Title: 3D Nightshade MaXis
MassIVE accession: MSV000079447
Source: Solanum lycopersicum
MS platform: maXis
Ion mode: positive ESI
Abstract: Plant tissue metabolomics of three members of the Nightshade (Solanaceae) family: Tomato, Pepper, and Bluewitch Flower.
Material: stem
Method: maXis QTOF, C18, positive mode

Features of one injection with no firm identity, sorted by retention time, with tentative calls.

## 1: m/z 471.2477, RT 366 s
> {109.103, 9} <C8H13+>
> {119.086, 6} <C9H11+>
> {123.117, 8} <C9H15+>
> {134.983, 63} <CH5NaO4P+>
> {209.018, 9}
> {337.274, 100}
> {338.277, 18}
> {339.280, 8}
> {359.254, 20}
> {471.248, 50} <precursor>
ID: Tentatively CCCCCC=CCC=CCCCCCCCC(=O)OCC(O)COP(=O)(O)OC or a related isomer (C22H41O7P, [M+Na]+). Likely class: Glycerophospholipids.
Possible structures for C22H41O7P [M+Na]+ (probability): CCCCCC=CCC=CCCCCCCCC(=O)OCC(O)COP(=O)(O)OC 0.56; CCCCCC=CCC=CCCCCCCCC(=O)OC(CO)COP(=O)(O)OC (in silico) 0.06; not listed 0.38

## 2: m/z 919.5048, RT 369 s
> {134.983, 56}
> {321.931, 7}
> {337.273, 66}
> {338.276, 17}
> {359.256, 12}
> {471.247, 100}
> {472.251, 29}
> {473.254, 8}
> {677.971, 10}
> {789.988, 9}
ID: The ion is C44H82NaO14P2+.

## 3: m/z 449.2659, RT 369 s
> {95.087, 3}
> {109.102, 4}
> {113.001, 12} <CH6O4P+>
> {169.027, 16} <C4H10O5P+>
> {187.037, 3}
> {245.226, 4}
> {263.239, 7} <C18H31O+ loss of C4H11O6P>
> {337.274, 100} <C21H37O3+ loss of CH5O4P>
> {338.277, 22}
> {339.280, 4}
ID: Tentatively CCCCCC=CCC=CCCCCCCCC(=O)OCC(O)COP(=O)(O)OC or a related isomer (C22H41O7P, [M+H]+). Likely class: Glycerophospholipids.
Possible structures for C22H41O7P [M+H]+ (probability): CCCCCC=CCC=CCCCCCCCC(=O)OCC(O)COP(=O)(O)OC 0.60; CCCCCC=CCC=CCCCCCCCC(=O)OC(CO)COP(=O)(O)OC (in silico) 0.04; not listed 0.36

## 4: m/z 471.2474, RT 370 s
> {109.101, 6}
> {125.099, 4}
> {134.983, 82} <CH5NaO4P+>
> {209.019, 6} <C4H11NaO6P+>
> {263.233, 6}
> {337.273, 100}
> {338.277, 17}
> {359.255, 12} <C21H36NaO3+ loss of CH5O4P>
> {377.262, 5}
> {471.248, 52} <precursor>
ID: Tentatively CCCCCC=CCC=CCCCCCCCC(=O)OCC(O)COP(=O)(O)OC or a related isomer (C22H41O7P, [M+Na]+). Likely class: Glycerophospholipids.
Possible structures for C22H41O7P [M+Na]+ (probability): CCCCCC=CCC=CCCCCCCCC(=O)OCC(O)COP(=O)(O)OC 0.56; CCCCCC=CCC=CCCCCCCCC(=O)OC(CO)COP(=O)(O)OC (in silico) 0.06; not listed 0.38

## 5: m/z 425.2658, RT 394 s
> {113.001, 25} <CH6O4P+>
> {123.116, 3}
> {169.027, 82} <C4H10O5P+>
> {170.033, 4}
> {187.037, 9} <C4H12O6P+>
> {257.245, 7}
> {313.273, 100} <C19H37O3+ loss of CH5O4P>
> {314.278, 18}
> {385.176, 4}
ID: Tentatively CCCCCCCCCCCCCCCC(=O)OCC(O)COP(=O)(O)OC or a related isomer (C20H41O7P, [M+H]+). Likely class: Glycerophospholipids.
Possible structures for C20H41O7P [M+H]+ (probability): CCCCCCCCCCCCCCCC(=O)OCC(O)COP(=O)(O)OC 0.62; CCCCCCCCCCCCCCCC(=O)OC(CO)COP(=O)(O)OC (in silico) 0.05; not listed 0.33

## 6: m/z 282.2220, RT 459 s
> {116.105, 5}
> {130.123, 7}
> {134.097, 25} <C9H12N+ loss of C11H16>
> {210.129, 8} <C15H16N+ loss of C5H12>
> {211.135, 11}
> {282.221, 100} <precursor>
ID: Likely formula C20H27N ([M+H]+, ion C20H28N+).
Possible structures for C20H27N [M+H]+ (probability): N-phenyl-4-(2,4,4-trimethylpentan-2-yl)aniline, CC(C)(C)CC(C)(C)c1ccc(Nc2ccccc2)cc1 0.10; N-butan-2-yl-2,4,6-trimethyl-N-(4-methylphenyl)aniline, CCC(C)N(c1ccc(C)cc1)c1c(C)cc(C)cc1C 0.03; not listed 0.87

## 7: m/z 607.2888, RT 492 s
> {545.250, 4} <C31H38NaO7+ loss of C2H6O2>
> {547.271, 23} <C31H40NaO7+ loss of C2H4O2>
> {548.273, 13}
> {575.271, 3} <C32H40NaO8+ loss of CH4O>
> {605.269, 11}
> {607.288, 100} <precursor>
ID: Tentative composition C33H44NaO9+.
Possible structures for C33H44O9 [M+Na]+ (probability): CC(=O)OC1CC2(C)C(CCC3C4(C)C=CC(=O)C(C)C4C(OC(C)=O)C(=O)C32C)C1=C1CCC(C(C)(C)O)OC1=O 0.22; not listed 0.78

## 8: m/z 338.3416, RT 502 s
> {102.092, 5} <C5H12NO+>
> {256.264, 100} <C16H34NO+ loss of C6H10>
> {257.267, 19}
> {338.341, 45} <precursor>
ID: [M+H]+ of C22H43NO; probably N-cyclohexylhexadecanamide, CCCCCCCCCCCCCCCC(=O)NC1CCCCC1 or a near isomer. Likely class: Fatty Acyls.
Possible structures for C22H43NO [M+H]+ (probability): N-cyclohexylhexadecanamide, CCCCCCCCCCCCCCCC(=O)NC1CCCCC1 0.75; not listed 0.25
